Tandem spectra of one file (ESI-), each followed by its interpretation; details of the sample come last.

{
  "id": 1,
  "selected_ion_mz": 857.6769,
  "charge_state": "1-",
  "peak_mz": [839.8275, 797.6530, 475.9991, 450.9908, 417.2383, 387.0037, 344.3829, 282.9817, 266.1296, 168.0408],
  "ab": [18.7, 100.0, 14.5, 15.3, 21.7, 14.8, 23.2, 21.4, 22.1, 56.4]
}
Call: Tentatively the lipid SM 41:2;O2 (C46H91N2O6P, [M+CH3COO]-). Retention time: 989 s. CE 40.

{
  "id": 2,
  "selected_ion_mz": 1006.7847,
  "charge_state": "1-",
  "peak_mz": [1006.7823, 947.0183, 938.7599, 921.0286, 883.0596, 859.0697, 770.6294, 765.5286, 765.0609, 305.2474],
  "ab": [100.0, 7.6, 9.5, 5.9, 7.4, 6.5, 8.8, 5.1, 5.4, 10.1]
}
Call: Best ion formula, uncertain: C59H109NO9P-. Retention time: 993 s. CE 20.

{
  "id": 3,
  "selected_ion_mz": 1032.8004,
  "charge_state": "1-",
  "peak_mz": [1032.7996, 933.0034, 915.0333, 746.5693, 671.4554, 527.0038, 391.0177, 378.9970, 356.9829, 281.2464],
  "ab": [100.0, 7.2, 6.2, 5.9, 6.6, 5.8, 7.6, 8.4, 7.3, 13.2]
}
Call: Best ion formula, uncertain: C61H111NO9P-. The spectrum may be mixed. Retention time: 994 s. CE 20.

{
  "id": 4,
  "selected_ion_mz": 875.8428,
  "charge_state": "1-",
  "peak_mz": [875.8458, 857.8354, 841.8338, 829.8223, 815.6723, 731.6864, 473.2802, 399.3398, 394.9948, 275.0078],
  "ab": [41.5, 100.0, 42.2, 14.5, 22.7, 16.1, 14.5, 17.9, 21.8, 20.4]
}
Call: Best ion formula, uncertain: C57H111O5-. Much of the strong signal is not assigned to this ion. The spectrum may be mixed. Retention time: 995 s. CE 20.

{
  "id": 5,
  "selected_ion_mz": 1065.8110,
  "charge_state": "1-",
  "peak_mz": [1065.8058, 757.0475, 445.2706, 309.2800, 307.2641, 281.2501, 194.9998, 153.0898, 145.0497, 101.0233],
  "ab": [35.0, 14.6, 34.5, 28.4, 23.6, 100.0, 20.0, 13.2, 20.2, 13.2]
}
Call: Best ion formula, uncertain: C62H114O11P-. Retention time: 998 s. CE 40.

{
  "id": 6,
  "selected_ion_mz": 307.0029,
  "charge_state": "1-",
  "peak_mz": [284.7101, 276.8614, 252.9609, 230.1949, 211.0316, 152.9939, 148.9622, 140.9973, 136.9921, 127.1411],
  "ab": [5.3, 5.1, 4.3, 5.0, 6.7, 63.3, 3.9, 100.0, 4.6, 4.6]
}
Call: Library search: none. Formula: undetermined. Retention time: 1020 s. CE 40.

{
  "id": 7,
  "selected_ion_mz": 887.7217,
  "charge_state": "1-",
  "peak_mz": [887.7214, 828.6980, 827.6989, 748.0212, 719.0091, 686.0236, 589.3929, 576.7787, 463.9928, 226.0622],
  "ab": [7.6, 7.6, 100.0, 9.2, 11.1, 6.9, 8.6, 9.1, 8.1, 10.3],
  "ion": ["C50H100N2O8P- precursor", "", "C48H96N2O6P- loss of C2H4O2", "", "", "", "", "", "", "C10H13NO3P-"]
}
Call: Tentatively the lipid SM 44:1;O2 (C49H99N2O6P, [M+HCOO]-). A better scan would help confirm this. The spectrum may be mixed. Retention time: 1028 s. CE 20.

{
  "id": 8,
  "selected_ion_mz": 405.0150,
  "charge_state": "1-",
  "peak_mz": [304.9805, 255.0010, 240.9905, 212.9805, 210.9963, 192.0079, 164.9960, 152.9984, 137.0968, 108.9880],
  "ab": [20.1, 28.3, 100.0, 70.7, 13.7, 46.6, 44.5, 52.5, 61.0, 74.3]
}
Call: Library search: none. Formula: undetermined. Retention time: 1030 s. CE 40.

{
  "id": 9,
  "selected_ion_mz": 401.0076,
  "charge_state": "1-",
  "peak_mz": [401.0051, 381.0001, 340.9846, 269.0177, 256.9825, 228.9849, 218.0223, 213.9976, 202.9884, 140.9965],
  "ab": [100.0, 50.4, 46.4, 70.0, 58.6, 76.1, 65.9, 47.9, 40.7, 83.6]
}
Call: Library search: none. Formula: undetermined. Mass differences fit HF to 381.0001, C2H4O2 to 340.9846. Retention time: 1031 s. CE 20.

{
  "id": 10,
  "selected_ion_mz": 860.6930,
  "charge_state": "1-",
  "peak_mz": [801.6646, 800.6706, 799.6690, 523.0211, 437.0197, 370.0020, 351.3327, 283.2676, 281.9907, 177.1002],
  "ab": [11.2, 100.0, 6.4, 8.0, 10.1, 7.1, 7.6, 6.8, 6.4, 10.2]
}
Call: Best ion formula, uncertain: C48H96N2O8P-. The selected precursor is its M+1 isotope peak. Retention time: 1031 s. CE 20.

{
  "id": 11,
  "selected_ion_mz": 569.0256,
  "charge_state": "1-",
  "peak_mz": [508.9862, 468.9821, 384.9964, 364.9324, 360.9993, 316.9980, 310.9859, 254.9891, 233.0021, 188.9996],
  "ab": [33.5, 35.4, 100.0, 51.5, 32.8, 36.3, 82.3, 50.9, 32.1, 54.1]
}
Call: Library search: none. Formula: undetermined. Retention time: 1046 s. CE 20.

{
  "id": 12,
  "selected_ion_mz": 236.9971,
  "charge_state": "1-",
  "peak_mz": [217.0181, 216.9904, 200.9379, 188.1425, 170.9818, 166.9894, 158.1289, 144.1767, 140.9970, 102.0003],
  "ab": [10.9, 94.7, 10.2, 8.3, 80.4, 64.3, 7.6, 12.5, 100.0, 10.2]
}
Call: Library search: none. Formula: undetermined. Mass differences fit HF to 216.9904. Retention time: 1055 s. CE 20.

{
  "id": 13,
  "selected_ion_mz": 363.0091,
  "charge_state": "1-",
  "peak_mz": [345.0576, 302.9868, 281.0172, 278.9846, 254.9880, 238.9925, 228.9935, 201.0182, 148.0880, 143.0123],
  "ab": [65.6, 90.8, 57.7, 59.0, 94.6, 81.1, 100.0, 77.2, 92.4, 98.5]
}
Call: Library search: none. Ranked ion formulas (unconfirmed): C10H13N4O5P2S- (80% of fragment height). Mass differences fit C2H4O2 to 302.9868. Retention time: 1061 s. CE 20.

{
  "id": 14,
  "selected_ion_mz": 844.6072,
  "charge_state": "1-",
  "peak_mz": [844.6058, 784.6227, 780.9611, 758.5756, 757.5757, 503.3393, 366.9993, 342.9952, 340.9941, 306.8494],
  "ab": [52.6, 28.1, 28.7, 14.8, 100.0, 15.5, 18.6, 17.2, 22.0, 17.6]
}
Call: The ion is C46H87NO10P-. The spectrum may be mixed. Retention time: 1077 s. CE 20.

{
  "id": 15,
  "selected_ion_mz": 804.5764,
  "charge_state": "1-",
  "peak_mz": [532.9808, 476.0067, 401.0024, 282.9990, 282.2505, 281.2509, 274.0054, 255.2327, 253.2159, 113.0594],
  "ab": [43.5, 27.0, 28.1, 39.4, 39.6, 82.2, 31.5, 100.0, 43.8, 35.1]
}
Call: Ion C43H83NO10P-, likely [M+HCOO]- of C42H82NO8P; structure open. The spectrum may be mixed. Retention time: 1078 s. CE 40.

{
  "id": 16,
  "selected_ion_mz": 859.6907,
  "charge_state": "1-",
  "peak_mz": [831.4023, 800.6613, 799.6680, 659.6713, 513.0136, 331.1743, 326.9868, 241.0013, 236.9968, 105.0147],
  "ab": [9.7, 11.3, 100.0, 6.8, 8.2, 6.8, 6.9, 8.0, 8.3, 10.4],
  "ion": ["", "", "C46H92N2O6P- loss of C2H4O2", "C45H87O2-", "", "", "", "", "", ""]
}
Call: Tentatively the lipid SM 42:1;O2 (C47H95N2O6P, [M+HCOO]-). The spectrum may be mixed. Retention time: 1078 s. CE 20.

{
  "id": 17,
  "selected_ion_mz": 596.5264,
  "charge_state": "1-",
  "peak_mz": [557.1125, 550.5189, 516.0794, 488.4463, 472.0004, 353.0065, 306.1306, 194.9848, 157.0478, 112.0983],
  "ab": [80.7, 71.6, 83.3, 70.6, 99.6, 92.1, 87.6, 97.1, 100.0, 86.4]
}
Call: Best ion formula, uncertain: C36H70NO5-. Much of the strong signal is not assigned to this ion. The spectrum may be mixed. Retention time: 1082 s. CE 20.

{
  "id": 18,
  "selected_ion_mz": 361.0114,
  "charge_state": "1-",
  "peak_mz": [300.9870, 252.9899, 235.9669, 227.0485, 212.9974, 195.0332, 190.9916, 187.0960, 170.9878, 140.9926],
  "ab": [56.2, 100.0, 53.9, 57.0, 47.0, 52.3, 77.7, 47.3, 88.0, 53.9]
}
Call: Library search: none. Ranked ion formulas (unconfirmed): C8H14N2O10PS- (67% of fragment height). Retention time: 1103 s. CE 20.

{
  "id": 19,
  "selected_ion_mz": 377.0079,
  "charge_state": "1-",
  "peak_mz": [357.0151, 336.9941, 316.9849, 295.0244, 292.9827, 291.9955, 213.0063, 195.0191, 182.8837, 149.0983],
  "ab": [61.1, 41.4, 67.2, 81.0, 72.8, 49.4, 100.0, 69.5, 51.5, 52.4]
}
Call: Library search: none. Formula: undetermined. Mass differences fit C2H4O2 to 316.9849. Retention time: 1110 s. CE 20.

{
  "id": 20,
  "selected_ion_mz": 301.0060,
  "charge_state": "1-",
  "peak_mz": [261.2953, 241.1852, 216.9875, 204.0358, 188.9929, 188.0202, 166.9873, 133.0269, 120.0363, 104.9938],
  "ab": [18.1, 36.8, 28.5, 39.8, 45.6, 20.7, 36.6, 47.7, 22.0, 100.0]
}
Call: Best ion formula, uncertain: C11H7ClF5O2-. Retention time: 1129 s. CE 20.

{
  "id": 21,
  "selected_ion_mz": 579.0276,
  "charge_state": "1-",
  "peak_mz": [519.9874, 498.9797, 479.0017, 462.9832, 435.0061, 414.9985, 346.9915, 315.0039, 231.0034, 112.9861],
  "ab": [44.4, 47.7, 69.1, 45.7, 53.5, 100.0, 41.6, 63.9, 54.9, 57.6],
  "ion": ["C13H16NO17P2- loss of C2H5NO", "C13H13N2O15P2- loss of C2H8O3", "", "", "", "", "C10H8N2O10P-", "", "", ""]
}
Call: Best ion formula, uncertain: C15H21N2O18P2-. Retention time: 1147 s. CE 20.
Structure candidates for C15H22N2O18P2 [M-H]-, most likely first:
  Uridine 5'-diphosphoglucuronic acid, O=C(O)C1OC(OP(=O)(O)OP(=O)(O)OCC2OC(n3ccc(=O)[nH]c3=O)C(O)C2O)C(O)C(O)C1O (0.24)
  none of these (0.76)

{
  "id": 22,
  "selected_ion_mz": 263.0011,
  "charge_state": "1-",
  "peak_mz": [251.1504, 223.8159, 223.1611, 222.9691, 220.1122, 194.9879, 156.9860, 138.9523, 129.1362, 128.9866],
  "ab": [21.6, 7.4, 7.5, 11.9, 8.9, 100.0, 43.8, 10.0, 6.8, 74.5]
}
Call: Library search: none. Formula: undetermined. Retention time: 1180 s. CE 20.

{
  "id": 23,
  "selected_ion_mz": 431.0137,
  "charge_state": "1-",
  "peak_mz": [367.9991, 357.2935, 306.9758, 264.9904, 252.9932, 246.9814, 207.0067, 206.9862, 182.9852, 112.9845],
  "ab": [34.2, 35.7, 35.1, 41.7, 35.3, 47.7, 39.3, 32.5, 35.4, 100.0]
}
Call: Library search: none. Ranked ion formulas (unconfirmed): C16H16ClN2O6S2- (81% of fragment height). The spectrum may be mixed. Retention time: 1182 s. CE 20.

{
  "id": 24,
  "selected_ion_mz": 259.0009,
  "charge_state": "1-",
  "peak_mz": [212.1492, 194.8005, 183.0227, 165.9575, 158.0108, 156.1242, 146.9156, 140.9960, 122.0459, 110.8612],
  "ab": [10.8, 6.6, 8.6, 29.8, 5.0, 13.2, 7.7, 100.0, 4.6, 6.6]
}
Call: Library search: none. Ranked ion formulas (unconfirmed): C10H8ClO6- (21% of fragment height). Retention time: 1183 s. CE 40.

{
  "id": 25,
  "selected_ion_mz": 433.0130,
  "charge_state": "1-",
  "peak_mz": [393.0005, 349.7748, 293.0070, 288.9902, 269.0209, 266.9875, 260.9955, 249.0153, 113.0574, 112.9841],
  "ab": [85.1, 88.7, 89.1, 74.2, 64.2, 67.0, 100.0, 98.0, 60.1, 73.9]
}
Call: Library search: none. Ranked ion formulas (unconfirmed): C13H13N4O9S2- (82% of fragment height). Retention time: 1189 s. CE 20.

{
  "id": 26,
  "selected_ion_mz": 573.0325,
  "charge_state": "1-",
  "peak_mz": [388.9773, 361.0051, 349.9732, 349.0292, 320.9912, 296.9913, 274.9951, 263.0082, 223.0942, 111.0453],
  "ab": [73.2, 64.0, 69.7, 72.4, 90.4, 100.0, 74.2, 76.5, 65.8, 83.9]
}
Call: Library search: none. Formula: undetermined. Retention time: 1195 s. CE 40.

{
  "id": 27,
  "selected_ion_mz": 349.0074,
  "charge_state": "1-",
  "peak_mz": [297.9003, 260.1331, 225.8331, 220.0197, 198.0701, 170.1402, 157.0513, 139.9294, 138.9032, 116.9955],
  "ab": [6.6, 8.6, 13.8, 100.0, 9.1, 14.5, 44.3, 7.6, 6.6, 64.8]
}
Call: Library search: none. Formula: undetermined. Retention time: 1203 s. CE 40.

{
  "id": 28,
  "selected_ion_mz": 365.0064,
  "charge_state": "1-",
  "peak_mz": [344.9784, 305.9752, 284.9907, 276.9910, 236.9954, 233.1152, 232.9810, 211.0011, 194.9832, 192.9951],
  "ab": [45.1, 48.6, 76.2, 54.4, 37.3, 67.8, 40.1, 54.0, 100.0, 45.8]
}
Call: Ion C10H11ClN4O7P-, likely [M-H]- of C10H12ClN4O7P; structure open. Retention time: 1218 s. CE 20.

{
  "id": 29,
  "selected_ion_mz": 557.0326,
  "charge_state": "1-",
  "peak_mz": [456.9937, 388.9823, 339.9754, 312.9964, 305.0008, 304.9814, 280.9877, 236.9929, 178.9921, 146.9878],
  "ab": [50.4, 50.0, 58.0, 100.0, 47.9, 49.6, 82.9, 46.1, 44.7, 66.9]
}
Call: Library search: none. Formula: undetermined. Retention time: 1227 s. CE 40.

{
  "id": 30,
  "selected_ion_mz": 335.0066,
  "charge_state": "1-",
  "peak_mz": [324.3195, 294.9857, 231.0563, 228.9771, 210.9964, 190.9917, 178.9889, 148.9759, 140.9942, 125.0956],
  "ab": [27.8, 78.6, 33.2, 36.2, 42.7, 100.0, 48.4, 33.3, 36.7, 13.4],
  "ion": ["", "C13H7ClFNO2S-•", "C12H8FN2O2-", "C9H5ClFNOS-•", "", "", "", "", "", ""]
}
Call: Best ion formula, uncertain: C15H9ClFN2O2S-. Retention time: 1230 s. CE 20.

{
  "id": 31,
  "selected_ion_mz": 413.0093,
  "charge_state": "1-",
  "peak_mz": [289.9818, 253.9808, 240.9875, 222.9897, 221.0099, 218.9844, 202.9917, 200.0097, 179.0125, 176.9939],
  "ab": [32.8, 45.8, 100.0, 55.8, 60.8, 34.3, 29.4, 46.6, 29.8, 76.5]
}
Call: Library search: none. Ranked ion formulas (unconfirmed): C10H15N4O8P2S- (92% of fragment height). The spectrum may be mixed. Retention time: 1237 s. CE 40.

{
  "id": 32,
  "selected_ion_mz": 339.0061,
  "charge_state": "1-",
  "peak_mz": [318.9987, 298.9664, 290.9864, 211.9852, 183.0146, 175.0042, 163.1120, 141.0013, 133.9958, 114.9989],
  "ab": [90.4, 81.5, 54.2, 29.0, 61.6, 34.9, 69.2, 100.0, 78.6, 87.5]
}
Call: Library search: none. Formula: undetermined. Mass differences fit HF to 318.9987. Retention time: 1239 s. CE 20.

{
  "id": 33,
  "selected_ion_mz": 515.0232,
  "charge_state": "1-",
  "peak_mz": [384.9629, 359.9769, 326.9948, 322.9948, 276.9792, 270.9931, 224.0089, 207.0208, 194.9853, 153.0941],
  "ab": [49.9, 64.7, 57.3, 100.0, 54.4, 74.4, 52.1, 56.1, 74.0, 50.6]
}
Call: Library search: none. Ranked ion formulas (unconfirmed): C13H17N4O14P2- (95% of fragment height). The spectrum may be mixed. Retention time: 1245 s. CE 40.

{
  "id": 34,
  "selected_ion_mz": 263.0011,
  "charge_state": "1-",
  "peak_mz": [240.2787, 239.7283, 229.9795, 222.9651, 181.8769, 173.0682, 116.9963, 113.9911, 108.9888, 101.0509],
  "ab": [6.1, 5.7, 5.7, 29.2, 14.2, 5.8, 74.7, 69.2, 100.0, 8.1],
  "ion": ["", "", "", "", "", "", "", "", "C3H6ClS-", ""]
}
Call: Ion C7H8ClN4O3S-, likely [M-H]- of C7H9ClN4O3S; structure open. Retention time: 1284 s. CE 20.
Structure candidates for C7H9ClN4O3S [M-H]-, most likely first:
  1-(3-chloropropyl)-3-(5-nitro-1,3-thiazol-2-yl)urea, O=C(NCCCCl)Nc1ncc([N+](=O)[O-])s1 (0.10)
  none of these (0.90)

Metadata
Acquired on: Agilent 6560 Ion Mobility
Run type: pooled QC
Method: negative mode, DDA, reversed phase lipidomics
This injection: chromatography: Reversed phase; Thermo Hypersil GOLD aQ (100 x 2.1mm,1.9um); material: Kidney
Data set: Hypertonic stress promotes intracellular lipid accumulation via glutamine anaplerosis
